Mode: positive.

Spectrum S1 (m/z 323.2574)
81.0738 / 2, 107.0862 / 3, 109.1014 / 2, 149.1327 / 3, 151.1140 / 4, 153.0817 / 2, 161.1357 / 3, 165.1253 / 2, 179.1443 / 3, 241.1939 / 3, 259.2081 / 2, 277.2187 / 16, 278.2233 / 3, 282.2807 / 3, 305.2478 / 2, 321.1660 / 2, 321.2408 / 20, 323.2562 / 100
Precursor loses H2O to 305.2478. Peaks explained: 241.1939 C18H25+, 149.1327 C11H17+, 107.0862 C8H11+. Ion formula C20H35O3+; adduct and structure open. RT = 7.2 min

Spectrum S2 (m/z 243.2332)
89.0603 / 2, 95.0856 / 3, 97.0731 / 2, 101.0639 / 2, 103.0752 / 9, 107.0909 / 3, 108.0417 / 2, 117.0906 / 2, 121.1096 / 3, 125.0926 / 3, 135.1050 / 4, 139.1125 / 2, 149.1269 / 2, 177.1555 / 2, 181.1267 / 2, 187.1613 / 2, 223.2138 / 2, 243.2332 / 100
Ion formula C15H31O2+; adduct and structure open. This scan alone may not settle the call. RT = 7.3 min

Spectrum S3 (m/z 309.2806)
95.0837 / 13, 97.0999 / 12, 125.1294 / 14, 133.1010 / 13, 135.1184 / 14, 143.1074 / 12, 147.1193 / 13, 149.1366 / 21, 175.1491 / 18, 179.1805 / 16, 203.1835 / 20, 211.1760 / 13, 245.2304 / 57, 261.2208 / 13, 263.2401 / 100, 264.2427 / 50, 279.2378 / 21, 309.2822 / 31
Precursor loses C2H6O to 263.2401. Best ion formula, uncertain: C20H37O2+. Some main peaks are unassigned, so the spectrum may be mixed. RT = 7.3 min

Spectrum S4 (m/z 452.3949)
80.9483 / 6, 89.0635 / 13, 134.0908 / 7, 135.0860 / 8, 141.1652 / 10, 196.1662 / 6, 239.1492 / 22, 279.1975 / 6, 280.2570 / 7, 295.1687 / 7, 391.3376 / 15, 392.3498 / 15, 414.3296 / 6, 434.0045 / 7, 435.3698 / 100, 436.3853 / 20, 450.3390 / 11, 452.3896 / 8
Precursor loses NH3 to 435.3698. Best ion formula, uncertain: C24H54NO6+. This ion alone may not settle the call. RT = 7.4 min

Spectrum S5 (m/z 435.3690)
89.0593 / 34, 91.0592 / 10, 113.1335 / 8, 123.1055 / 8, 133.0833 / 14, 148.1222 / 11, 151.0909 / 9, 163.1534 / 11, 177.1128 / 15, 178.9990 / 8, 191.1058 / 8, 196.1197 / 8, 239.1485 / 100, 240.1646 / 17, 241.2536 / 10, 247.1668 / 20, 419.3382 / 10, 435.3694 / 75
Ion C24H51O6+, likely [M+H]+ of C24H50O6; structure open. This scan alone may not settle the call. RT = 7.4 min.
Ranked candidates for C24H50O6 [M+H]+: CCCCCCCCCCCCCCOCCOCCOCCOCCOCCO: 0.26; CCCCCCCCOCCOCCOCCOCCOCCOCCCCCC: 0.16; CCCCCCCOCCOCCOCCOCCOCCOCCCCCCC: 0.07; CCCCCCCCCCOCCOCCOCCOCCOCCOCCCC: 0.03; other: 0.48

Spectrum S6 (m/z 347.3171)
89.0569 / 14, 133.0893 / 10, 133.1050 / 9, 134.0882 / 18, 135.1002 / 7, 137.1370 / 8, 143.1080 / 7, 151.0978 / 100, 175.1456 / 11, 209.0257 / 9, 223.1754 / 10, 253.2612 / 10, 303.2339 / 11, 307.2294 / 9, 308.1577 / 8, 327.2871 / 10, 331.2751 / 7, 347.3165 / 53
Ion formula C20H43O4+; adduct and structure open. This scan alone may not settle the call. RT = 7.5 min

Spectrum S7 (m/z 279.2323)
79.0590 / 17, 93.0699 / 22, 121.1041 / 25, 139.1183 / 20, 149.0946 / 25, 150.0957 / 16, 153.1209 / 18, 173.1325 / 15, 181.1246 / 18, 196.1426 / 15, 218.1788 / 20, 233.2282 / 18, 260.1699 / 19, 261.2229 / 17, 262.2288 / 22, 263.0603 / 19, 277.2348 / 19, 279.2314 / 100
Precursor loses H2O to 261.2229, CH2O2 to 233.2282. Main product ions: 261.2229 C18H29O+, 149.0946 C10H13O+, 93.0699 C7H9+. Best ion formula, uncertain: C18H31O2+. RT = 7.3 min

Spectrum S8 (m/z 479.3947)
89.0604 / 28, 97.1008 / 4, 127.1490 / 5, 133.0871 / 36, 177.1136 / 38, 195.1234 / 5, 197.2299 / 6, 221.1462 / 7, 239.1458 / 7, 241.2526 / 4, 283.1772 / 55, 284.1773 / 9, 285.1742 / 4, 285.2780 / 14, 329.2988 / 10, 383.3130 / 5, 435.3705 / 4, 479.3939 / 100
Best ion formula, uncertain: C26H55O7+. This scan alone may not settle the call. RT = 7.4 min

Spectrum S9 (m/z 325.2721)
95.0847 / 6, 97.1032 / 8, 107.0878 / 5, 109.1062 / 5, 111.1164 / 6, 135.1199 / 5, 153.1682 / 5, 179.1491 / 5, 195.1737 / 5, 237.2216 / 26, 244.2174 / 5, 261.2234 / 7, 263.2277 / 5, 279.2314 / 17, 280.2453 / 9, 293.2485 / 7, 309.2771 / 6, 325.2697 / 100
Precursor loses C2H6O to 279.2314. Fragments with one fitting formula: 111.1164 C8H15+. Formula: undetermined. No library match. RT = 7.5 min

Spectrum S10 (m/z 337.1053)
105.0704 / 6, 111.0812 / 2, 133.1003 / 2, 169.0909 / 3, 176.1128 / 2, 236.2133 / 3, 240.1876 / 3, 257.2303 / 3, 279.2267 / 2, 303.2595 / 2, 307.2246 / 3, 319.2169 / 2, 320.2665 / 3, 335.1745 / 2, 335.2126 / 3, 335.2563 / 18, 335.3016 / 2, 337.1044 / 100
Best ion formula, uncertain: C18H18NaO5+. This ion alone may not settle the call. RT = 7.2 min

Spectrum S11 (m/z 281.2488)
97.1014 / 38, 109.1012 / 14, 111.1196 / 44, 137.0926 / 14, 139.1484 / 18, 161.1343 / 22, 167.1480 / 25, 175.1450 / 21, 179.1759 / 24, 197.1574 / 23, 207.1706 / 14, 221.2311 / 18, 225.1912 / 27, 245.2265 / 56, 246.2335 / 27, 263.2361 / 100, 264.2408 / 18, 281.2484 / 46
Precursor loses 2 H2O to 245.2265. Fragments: 263.2361 C18H31O+, 245.2265 C18H29+. Ion formula C18H33O2+; adduct and structure open. Some main peaks are unassigned, so the spectrum may be mixed. RT = 7.4 min

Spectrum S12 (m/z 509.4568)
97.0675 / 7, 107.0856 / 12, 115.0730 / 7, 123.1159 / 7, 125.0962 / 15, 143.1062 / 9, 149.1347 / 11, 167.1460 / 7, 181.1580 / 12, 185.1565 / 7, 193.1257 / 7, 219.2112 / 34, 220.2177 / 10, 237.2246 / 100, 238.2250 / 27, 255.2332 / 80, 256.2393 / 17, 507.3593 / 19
Best ion formula, uncertain: C32H61O4+. This ion alone may not settle the call. RT = 7.3 min

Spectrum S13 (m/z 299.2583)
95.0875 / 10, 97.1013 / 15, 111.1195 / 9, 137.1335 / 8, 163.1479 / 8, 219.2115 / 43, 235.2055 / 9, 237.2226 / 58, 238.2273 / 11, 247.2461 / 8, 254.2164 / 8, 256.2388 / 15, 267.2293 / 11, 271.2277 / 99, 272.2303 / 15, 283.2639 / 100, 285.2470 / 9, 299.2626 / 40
Precursor loses C2H4 to 271.2277. Assigned ions: 271.2277 C16H31O3+, 237.2226 C16H29O+, 219.2115 C16H27+. Ion formula C18H35O3+; adduct and structure open. RT = 7.2 min

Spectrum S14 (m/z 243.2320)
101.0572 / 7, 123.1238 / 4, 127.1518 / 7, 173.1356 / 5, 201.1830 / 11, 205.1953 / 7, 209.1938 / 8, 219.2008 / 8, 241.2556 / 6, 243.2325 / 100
Best ion formula, uncertain: C15H31O2+. RT = 7.3 min

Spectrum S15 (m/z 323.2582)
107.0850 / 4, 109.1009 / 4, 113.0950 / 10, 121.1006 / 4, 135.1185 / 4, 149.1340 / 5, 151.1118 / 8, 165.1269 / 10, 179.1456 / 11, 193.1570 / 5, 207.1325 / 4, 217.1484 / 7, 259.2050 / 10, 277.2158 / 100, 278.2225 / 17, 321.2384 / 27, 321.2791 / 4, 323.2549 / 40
Precursor loses C2H6O to 277.2158. Main product ions: 277.2158 C18H29O2+, 113.0950 C7H13O+. Tentatively the lipid FA 18:3;O ethyl ester (C20H34O3, [M+H]+). RT = 7.3 min

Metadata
Organism or sample type: Homo sapiens
MS platform: maXis
Preparation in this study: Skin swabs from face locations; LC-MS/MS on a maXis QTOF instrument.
Time: end of washout, week 4
Material: facial skin swab
Treatment: no cleanser (washout, water only)
Title: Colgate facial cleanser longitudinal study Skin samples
